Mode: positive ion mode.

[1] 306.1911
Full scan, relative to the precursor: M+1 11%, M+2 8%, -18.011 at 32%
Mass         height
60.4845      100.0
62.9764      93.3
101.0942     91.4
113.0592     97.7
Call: Ion formula probably C14H28NO6+. This scan alone may not settle the call. Some main peaks are unassigned, so the spectrum may be mixed. Retention 293 s. CE 30.

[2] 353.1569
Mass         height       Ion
55.0742      22.2
101.0598     24.4         C5H9O2+
105.1145     24.1
175.1452     24.9
265.1411     50.1         C13H22NaO4+
304.7845     24.2
353.1568     100.0        C16H26NaO7+ precursor
Call: Ion formula probably C16H26NaO7+. (p = 0.63) The spectrum may be mixed. Retention 293 s. CE 30.

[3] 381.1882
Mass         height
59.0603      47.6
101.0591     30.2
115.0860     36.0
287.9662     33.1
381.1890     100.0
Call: Ion formula probably C18H30NaO7+. This ion alone may not settle the call. The spectrum may be mixed. Retention 294 s. CE 30.

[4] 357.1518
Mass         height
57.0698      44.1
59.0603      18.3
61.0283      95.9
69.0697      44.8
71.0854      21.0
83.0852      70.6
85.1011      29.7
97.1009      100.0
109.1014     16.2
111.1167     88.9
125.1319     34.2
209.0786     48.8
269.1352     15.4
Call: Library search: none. Candidate ion formulas, none certain: C13H21N6O6+ (score 0.62, explains 100%); C15H26NaO8+ (score 0.37, explains 95%). If right, neutral C13H20N6O6, [M+H]+. Under C13H21N6O6+: peaks explained: 269.1352 C10H17N6O3+, 209.0786 C7H9N6O2+, 125.1319 C9H17+, 111.1167 C8H15+, 109.1014 C8H13+, 97.1009 C7H13+, 85.1011 C6H13+, 83.0852 C6H11+, 71.0854 C5H11+, 69.0697 C5H9+, 61.0283 C2H5O2+, 59.0603 C2H7N2+, 57.0698 C4H9+. The spectrum may be mixed. Retention 294 s. CE 30.

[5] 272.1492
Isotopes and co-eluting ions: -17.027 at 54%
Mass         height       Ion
58.0650      32.7
106.1400     30.6
111.0441     100.0        C6H7O2+
167.1069     56.4         C10H15O2+
209.1179     35.5         C12H17O3+
237.1120     37.0         C13H17O4+
254.0002     29.5
255.1192     38.6
Call: Ion formula probably C13H22NO5+. (p = 0.83). Retention 294 s. CE 30.

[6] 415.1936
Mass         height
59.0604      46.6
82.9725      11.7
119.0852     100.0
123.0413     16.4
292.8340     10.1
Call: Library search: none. Candidate ion formulas, none certain: C16H27N6O7+ (score 0.29, explains 76%). Fragments with one fitting formula: 119.0852 C9H11+, 59.0604 C2H7N2+. The spectrum may be mixed. Retention 294 s. CE 30.

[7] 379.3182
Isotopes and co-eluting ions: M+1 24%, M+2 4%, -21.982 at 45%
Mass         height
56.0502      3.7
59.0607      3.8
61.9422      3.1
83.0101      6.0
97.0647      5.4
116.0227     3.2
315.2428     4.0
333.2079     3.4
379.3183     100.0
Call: Composition C22H44NaO3+; not identified further. This ion alone may not settle the call. Retention 294 s. CE 30.

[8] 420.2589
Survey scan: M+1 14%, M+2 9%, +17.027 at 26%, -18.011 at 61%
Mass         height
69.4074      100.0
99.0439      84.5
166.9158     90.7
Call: Ion formula probably C20H38NO8+. This scan alone may not settle the call. Some main peaks are unassigned, so the spectrum may be mixed. Retention 295 s. CE 30.

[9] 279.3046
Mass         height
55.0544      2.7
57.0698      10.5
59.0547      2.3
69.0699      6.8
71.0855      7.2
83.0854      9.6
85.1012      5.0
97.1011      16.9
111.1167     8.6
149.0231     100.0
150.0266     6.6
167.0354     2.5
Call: Composition C20H39+; not identified further. This scan alone may not settle the call. Some main peaks are unassigned, so the spectrum may be mixed. The spectrum may be mixed. Retention 295 s. CE 30.

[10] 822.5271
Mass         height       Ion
86.0964      4.3          C5H12N+
102.0911     5.8          C5H12NO+
184.0731     100.0        C5H15NO4P+
185.0766     6.0
639.4591     11.6
763.4549     5.0          C42H68O10P+
Call: Ion formula probably C45H77NO10P+. The spectrum may be mixed. Retention 295 s. CE 30.

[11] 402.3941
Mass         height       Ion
59.0603      78.7
74.0963      36.2         C4H12N+
88.1122      100.0        C5H14N+
102.1275     49.5         C6H16N+
104.0639     35.4
110.0722     34.6
123.0802     37.1         C8H11O+
141.0360     38.0
Call: Ion formula probably C24H52NO3+. This scan alone may not settle the call. (p = 0.73) The spectrum may be mixed. Retention 295 s. CE 30.

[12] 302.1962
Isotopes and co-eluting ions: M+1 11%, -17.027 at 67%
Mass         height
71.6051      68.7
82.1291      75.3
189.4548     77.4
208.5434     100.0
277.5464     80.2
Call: Ion formula probably C15H28NO5+. This scan alone may not settle the call. Some main peaks are unassigned, so the spectrum may be mixed. Retention 295 s. CE 30.

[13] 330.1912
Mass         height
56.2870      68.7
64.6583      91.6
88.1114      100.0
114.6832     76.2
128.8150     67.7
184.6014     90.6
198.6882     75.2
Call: Ion formula probably C16H28NO6+. This scan alone may not settle the call. Some main peaks are unassigned, so the spectrum may be mixed. The spectrum may be mixed. Retention 295 s. CE 30.

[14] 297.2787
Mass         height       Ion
69.0696      57.0         C5H9+
83.0855      65.1         C6H11+
95.0855      75.2         C7H11+
97.1009      100.0        C7H13+
111.1164     65.9         C8H15+
Call: C19H37O2+; most likely C19H36O2 as [M+H]+. No structure assigned. (p = 0.75) The spectrum may be mixed. Retention 295 s. CE 30.
Candidates, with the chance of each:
- 11Z-Heptadecenyl acetate, CCCCCC=CCCCCCCCCCCOC(C)=O as [M+H]+, p=0.08
- 13-hydroxynonadecanoic acid, CCCCCCC(O)CCCCCCCCCCCC(=O)O as [M+H-H2O]+, p=0.06
- methyl (E)-2,3-dimethylhexadec-2-enoate, CCCCCCCCCCCCCC(C)=C(C)C(=O)OC as [M+H]+, p=0.06
- other, p=0.80

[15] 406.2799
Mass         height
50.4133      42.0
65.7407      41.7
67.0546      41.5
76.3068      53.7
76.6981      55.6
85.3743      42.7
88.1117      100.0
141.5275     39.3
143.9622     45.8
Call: Ion formula probably C20H40NO7+. This scan alone may not settle the call. Some main peaks are unassigned, so the spectrum may be mixed. The spectrum may be mixed. Retention 295 s. CE 30.

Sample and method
Mass spectrometer: Thermo Orbitrap ID-X Tribrid
Run details: run type: pooled QC; method: positive mode lipidomics, C18; material: Worms; chromatography: Reversed phase; Thermo Accucore Vanquish C18+ UHPLC (100 x 2.1mm, 1.5um)
Title: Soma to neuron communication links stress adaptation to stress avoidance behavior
